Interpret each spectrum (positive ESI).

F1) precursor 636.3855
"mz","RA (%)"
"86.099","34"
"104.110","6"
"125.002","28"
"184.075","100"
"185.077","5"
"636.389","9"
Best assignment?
Best ion formula, uncertain: C31H59NO10P+. RT 3.0 min.

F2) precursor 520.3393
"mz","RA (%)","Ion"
"83.087","6","C6H11+"
"86.099","48",""
"91.059","7",""
"93.072","10",""
"104.109","35",""
"105.049","5",""
"105.072","6","C8H9+"
"110.099","7",""
"120.082","6","C8H10N+"
"121.111","7",""
"123.078","6",""
"123.116","6","C9H15+"
"125.002","35",""
"131.090","7",""
"137.067","6",""
"148.080","7",""
"158.062","5",""
"184.076","100","C12H10NO+"
"185.083","5","C9H13O4+"
"185.101","5",""
"186.087","9",""
"190.078","7",""
"215.166","7","C12H23O3+"
"216.992","6",""
"238.115","6",""
"247.010","6",""
"277.141","6","C16H21O4+"
"279.157","5","C16H23O4+"
"304.153","5","C10H27NO7P+"
"329.039","5",""
"337.276","9","C21H37O3+"
"477.231","6",""
"503.244","6",""
"517.251","8",""
"518.386","5",""
"520.341","8","C26H51NO7P+ (precursor)"
Identity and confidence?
Ion C26H51NO7P+, likely [M+H]+ of C26H50NO7P; structure open. Class: Glycerophospholipids. RT 2.9 min.

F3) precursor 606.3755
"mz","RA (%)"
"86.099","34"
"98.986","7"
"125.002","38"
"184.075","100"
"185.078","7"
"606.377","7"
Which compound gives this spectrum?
Tentatively the lipid PC 22:2;O (C30H56NO9P, [M+H]+). RT 3.2 min.

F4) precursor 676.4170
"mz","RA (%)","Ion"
"86.099","26",""
"125.002","23",""
"184.075","100","C12H10NO+"
"185.077","6",""
Which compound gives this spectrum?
Tentatively the lipid PC 26:3;O2 (C34H62NO10P, [M+H]+). RT 3.2 min.

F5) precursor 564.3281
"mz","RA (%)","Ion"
"79.055","14","C6H7+"
"81.036","20",""
"81.073","26",""
"83.052","22",""
"85.030","26","C4H5O2+"
"86.099","80",""
"95.088","24",""
"97.100","8","C7H13+"
"99.010","8",""
"104.109","19",""
"105.070","8","C8H9+"
"110.063","14",""
"111.045","9","C6H7O2+"
"111.086","8",""
"115.087","8",""
"116.053","10",""
"125.000","43",""
"135.117","10","C10H15+"
"138.051","8",""
"141.135","7",""
"170.999","8",""
"183.997","9",""
"184.075","100",""
"185.077","17",""
"225.051","10","C7H14O6P+"
"267.070","8",""
"276.241","8",""
"282.283","8",""
"283.283","8",""
"292.109","9","C15H19NO3P+"
"423.313","63","C25H43O5+"
"424.309","42","C24H42NO5+"
"425.323","17",""
"561.248","8",""
"561.334","9",""
"564.330","27","C27H51NO9P+ (precursor)"
What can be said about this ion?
Best ion formula, uncertain: C27H51NO9P+. Class: Glycerophospholipids. A better scan would help confirm this. RT 3.2 min.

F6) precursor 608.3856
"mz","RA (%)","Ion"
"86.099","29",""
"104.109","5","C5H14NO+"
"125.002","29",""
"184.076","100","C12H10NO+"
What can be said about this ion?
Ion C30H59NO9P+, likely [M+H]+ of C30H58NO9P; structure open. Class: Glycerophospholipids. RT 3.2 min.

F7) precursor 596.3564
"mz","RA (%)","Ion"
"86.099","45",""
"98.986","4","H4O4P+"
"104.109","5",""
"125.002","46",""
"184.076","100","C12H10NO+"
"185.078","6",""
"596.357","11","C28H55NO10P+ (precursor)"
Annotation?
Probably PC 20:1;O2, C28H54NO10P, as [M+H]+. RT 3.0 min.

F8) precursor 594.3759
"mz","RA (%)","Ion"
"86.099","29",""
"98.988","4",""
"115.040","6","C5H7O3+"
"125.002","32",""
"184.076","100","C12H10NO+"
"185.078","7",""
"341.300","4",""
"455.338","6","C26H47O6+"
"594.377","11","C29H57NO9P+ (precursor)"
Best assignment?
Tentatively the lipid PC 21:1;O (C29H56NO9P, [M+H]+). RT 3.3 min.

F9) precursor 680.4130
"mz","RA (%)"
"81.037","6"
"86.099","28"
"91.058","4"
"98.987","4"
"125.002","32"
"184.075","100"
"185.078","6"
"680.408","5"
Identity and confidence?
Best ion formula, uncertain: C33H63NO11P+. RT 3.3 min.

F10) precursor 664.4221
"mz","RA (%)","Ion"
"86.100","26",""
"125.002","25",""
"184.076","100","C12H10NO+"
"664.419","9","C33H63NO10P+ (precursor)"
Which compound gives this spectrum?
Best ion formula, uncertain: C33H63NO10P+. RT 3.3 min.

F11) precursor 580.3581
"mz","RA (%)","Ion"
"86.100","35",""
"101.061","9","C5H9O2+"
"104.110","9",""
"125.002","31",""
"184.076","100","C12H10NO+"
"185.077","4",""
"580.358","11","C28H55NO9P+ (precursor)"
Which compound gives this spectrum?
Ion C28H55NO9P+, likely [M+H]+ of C28H54NO9P; structure open. Class: Glycerophospholipids. RT 2.9 min.

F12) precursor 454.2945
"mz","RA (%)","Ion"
"79.055","8","C6H7+"
"81.070","8","C6H9+"
"86.100","8",""
"90.066","10",""
"98.991","9",""
"99.048","15",""
"118.065","8","C8H8N+"
"119.087","14",""
"121.069","9",""
"122.070","6",""
"123.083","30",""
"129.071","8","C10H9+"
"136.045","8",""
"144.099","10",""
"149.120","11",""
"153.160","6",""
"154.098","14",""
"155.010","7","C3H8O5P+"
"163.039","8","C9H7O3+"
"173.137","9",""
"175.090","7",""
"184.071","12",""
"186.082","8",""
"210.140","8",""
"216.072","9",""
"217.124","7","C14H17O2+"
"239.234","7",""
"267.036","6",""
"282.278","28","C18H36NO+"
"283.283","16",""
"295.147","8",""
"313.276","100","C19H37O3+"
"314.269","16","C18H36NO3+"
"325.184","8",""
"358.168","8",""
"454.292","22","C21H45NO7P+ (precursor)"
Identity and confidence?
Best ion formula, uncertain: C21H45NO7P+. Class: Glycerophospholipids. RT 3.0 min.

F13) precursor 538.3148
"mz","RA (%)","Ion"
"81.074","16",""
"83.017","8",""
"84.084","12",""
"85.032","37",""
"85.104","10",""
"86.032","5",""
"86.098","9",""
"93.046","7",""
"95.091","9",""
"97.097","5",""
"99.120","6",""
"101.024","6","C4H5O3+"
"107.052","6",""
"109.103","6","C8H13+"
"120.084","10",""
"122.075","5",""
"123.085","14",""
"135.118","7","C10H15+"
"137.134","6","C10H17+"
"139.008","6",""
"142.031","10",""
"156.079","9",""
"159.116","6","C12H15+"
"184.079","11",""
"185.059","9",""
"219.131","7",""
"242.284","20","C16H36N+"
"282.279","9","C18H36NO+"
"290.052","6",""
"313.271","15","C19H37O3+"
"393.233","6",""
"397.296","100","C23H41O5+"
"398.219","7",""
"398.259","6",""
"398.300","25",""
"422.207","5",""
Identity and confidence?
Best ion formula, uncertain: C25H49NO9P+. Class: Glycerophospholipids. RT 3.1 min.

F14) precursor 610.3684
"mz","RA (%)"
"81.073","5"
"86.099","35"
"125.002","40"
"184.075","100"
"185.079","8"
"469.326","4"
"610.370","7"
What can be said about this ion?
Tentatively the lipid PC 21:1;O2 (C29H56NO10P, [M+H]+). RT 3.0 min.

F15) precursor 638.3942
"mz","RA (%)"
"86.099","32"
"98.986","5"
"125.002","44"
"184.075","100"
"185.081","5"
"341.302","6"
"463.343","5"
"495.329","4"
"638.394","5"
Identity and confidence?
Best ion formula, uncertain: C31H59NO10P+. RT 3.2 min.

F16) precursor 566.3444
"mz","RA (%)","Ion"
"79.057","24",""
"83.055","10",""
"83.090","11",""
"85.031","54",""
"86.098","39","C5H12N+"
"87.041","16",""
"91.061","12",""
"98.108","10",""
"98.985","39","H4O4P+"
"104.107","18","C5H14NO+"
"116.997","11",""
"124.019","17",""
"125.003","62",""
"133.103","14",""
"137.131","10","C10H17+"
"155.007","16",""
"156.085","12",""
"159.078","13",""
"163.154","11",""
"170.114","10",""
"184.076","100","C12H10NO+"
"189.082","12",""
"217.114","12",""
"285.180","10",""
"313.276","13","C19H37O3+"
"321.148","12","C14H26O6P+"
"325.331","11",""
"335.222","16",""
"341.304","33","C21H41O3+"
"423.310","62","C25H43O5+"
"425.329","69","C25H45O5+"
"426.332","25",""
"491.227","13",""
"563.319","16",""
"564.303","19",""
"566.352","22","C27H53NO9P+ (precursor)"
Identity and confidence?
Best ion formula, uncertain: C27H53NO9P+. Class: Glycerophospholipids. A better scan would help confirm this. RT 3.3 min.

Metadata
MS platform: maXis
Study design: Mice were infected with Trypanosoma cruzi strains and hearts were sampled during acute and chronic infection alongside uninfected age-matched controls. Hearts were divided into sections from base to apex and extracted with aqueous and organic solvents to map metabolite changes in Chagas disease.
Run type: blank
Title: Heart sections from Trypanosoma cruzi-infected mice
